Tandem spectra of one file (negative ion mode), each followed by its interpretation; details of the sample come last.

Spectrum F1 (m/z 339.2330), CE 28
(339.2347,1000) <C23H31O2- precursor>
(295.2643,108)
(231.1756,103) <C16H23O->
(212.8474,35)
(161.0609,34) <C10H9O2->
(150.0693,26) <C9H10O2-•>
(71.0132,25) <C3H3O2->
(255.2122,24) <C19H27->
(300.9594,20)
(57.0350,16) <C3H5O->
Assignment: Best ion formula, uncertain: C23H31O2-. This ion alone may not settle the call. (p = 0.77). RT 370 s.

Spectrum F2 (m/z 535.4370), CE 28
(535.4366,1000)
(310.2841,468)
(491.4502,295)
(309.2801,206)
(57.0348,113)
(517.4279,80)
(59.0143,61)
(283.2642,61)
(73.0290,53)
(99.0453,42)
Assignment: Best ion formula, uncertain: C33H59O5-. RT 382 s.

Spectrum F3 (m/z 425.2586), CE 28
(425.2580,1000) <C20H41O7S- precursor>
(96.9604,132) <HO4S->
(407.3179,36)
(379.3225,31)
(87.0087,29) <C3H3O3->
(213.8823,28)
(363.3275,26)
(59.0141,23) <C2H3O2->
(57.0347,21) <C3H5O->
(389.3070,17)
Assignment: Likely formula C20H42O7S ([M-H]-, ion C20H41O7S-). (p = 0.77). RT 319 s.
Chance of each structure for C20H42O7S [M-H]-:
2-[2-(2-tetradecoxyethoxy)ethoxy]ethyl hydrogen sulfate, CCCCCCCCCCCCCCOCCOCCOCCOS(=O)(=O)O, p=0.44
other, p=0.56

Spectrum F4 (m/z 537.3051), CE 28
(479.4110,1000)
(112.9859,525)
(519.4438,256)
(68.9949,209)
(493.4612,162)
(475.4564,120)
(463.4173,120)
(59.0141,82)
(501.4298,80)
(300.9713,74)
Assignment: The ion is C27H46NaO9-. This ion alone may not settle the call. The spectrum may be mixed. RT 419 s.

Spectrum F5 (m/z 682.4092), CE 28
(255.2332,1000) <C16H31O2->
(682.4064,816) <C34H62NNaO9P- precursor>
(57.0348,552) <C3H5O->
(61.9882,405)
(247.1345,305) <C15H19O3->
(83.0501,218) <C5H7O->
(203.1440,195) <C14H19O->
(59.0140,120) <C2H3O2->
(196.0381,88)
(283.2651,81) <C18H35O2->
Assignment: The ion is C34H62NNaO9P-. Likely class: Glycerophospholipids. This ion alone may not settle the call. (p = 0.92). RT 397 s.

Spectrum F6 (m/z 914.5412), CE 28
(255.2334,1000) <C16H31O2->
(750.4710,297) <C41H69NO9P->
(764.4880,225) <C42H71NO9P->
(78.9587,185) <O3P->
(854.5264,164)
(152.9960,159) <C3H6O5P->
(480.3098,137) <C23H47NO7P->
(283.2666,104)
(287.1655,86) <C18H23O3->
(301.1819,73) <C19H25O3->
Assignment: A weak lead: PC 38:6;O4, C46H80NO12P, [M+HCOO]-. (p = 0.72). RT 415 s.

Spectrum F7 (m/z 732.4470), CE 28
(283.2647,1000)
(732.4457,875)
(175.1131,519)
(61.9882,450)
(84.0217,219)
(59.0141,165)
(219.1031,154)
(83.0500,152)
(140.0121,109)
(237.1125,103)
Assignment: Fragments with one fitting formula: 59.0141 C2H3O2-. RT 405 s.

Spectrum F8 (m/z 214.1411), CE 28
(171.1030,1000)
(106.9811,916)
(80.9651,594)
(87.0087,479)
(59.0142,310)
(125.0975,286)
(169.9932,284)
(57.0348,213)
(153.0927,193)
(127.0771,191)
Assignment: No annotation. RT 370 s.

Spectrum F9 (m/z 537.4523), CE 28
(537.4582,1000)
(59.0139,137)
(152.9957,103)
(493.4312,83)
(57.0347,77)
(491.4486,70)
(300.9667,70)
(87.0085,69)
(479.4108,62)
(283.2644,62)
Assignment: Fragments with one fitting formula: 87.0085 C3H3O3-, 59.0139 C2H3O2-, 57.0347 C3H5O-. RT 378 s.

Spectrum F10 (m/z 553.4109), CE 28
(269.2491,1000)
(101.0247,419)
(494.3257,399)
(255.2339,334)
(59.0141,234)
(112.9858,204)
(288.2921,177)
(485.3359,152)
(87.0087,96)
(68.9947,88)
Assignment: Fragments with one fitting formula: 101.0247 C4H5O3-, 87.0087 C3H3O3-, 59.0141 C2H3O2-. RT 334 s.

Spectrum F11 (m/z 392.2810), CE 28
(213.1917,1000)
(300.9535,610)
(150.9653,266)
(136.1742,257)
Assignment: Best ion formula, uncertain: C23H38NO4-. Some main peaks are unassigned, so the spectrum may be mixed. RT 325 s.

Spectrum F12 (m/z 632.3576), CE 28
(632.3580,1000) <C31H55NO10P- precursor>
(283.2650,598) <C18H35O2->
(169.0510,470) <C8H9O4->
(61.9882,228)
(125.0613,156) <C7H9O2->
(141.0561,155) <C7H9O3->
(196.0381,115) <C5H11NO5P->
(152.9961,99) <C3H6O5P->
(480.3084,97) <C23H47NO7P->
(71.0132,92) <C3H3O2->
Assignment: Best ion formula, uncertain: C31H55NO10P-. This ion alone may not settle the call. (p = 0.83). RT 373 s.

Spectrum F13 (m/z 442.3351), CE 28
(130.0877,1000) <C6H12NO2->
(442.3325,790) <C28H44NO3- precursor>
(59.0141,40) <C2H3O2->
Assignment: Likely formula C28H45NO3 ([M-H]-, ion C28H44NO3-). Likely class: Carboxylic acids and derivatives. (p = 0.78). RT 378 s.

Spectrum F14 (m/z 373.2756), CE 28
(373.2745,1000) <C24H37O3- precursor>
(59.0141,989) <C2H3O2->
(300.9531,121)
(87.0088,109) <C3H3O3->
(112.9860,89)
(57.0346,56) <C3H5O->
(327.1402,50)
(99.0452,44) <C5H7O2->
(143.0712,42) <C7H11O3->
(73.0288,36)
Assignment: Best ion formula, uncertain: C24H37O3-. (p = 0.60). RT 364 s.
Chance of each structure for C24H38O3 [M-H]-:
CC1CCC2(OC1)OC1C3CC=C4CC(O)CCC4(C)C3CCC1(C)C2C, p=0.12
other, p=0.88

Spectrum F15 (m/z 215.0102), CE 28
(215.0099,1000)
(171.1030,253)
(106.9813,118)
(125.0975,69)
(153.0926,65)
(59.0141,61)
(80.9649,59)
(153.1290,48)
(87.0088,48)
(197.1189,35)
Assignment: Fragments with one fitting formula: 87.0088 C3H3O3-, 59.0141 C2H3O2-. The spectrum may be mixed. RT 410 s.

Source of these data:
Organism or sample type: Mus musculus
MS platform: Thermo Q Exactive HF hybrid Orbitrap
Material: liver
Medium: standard chow diet
Dataset: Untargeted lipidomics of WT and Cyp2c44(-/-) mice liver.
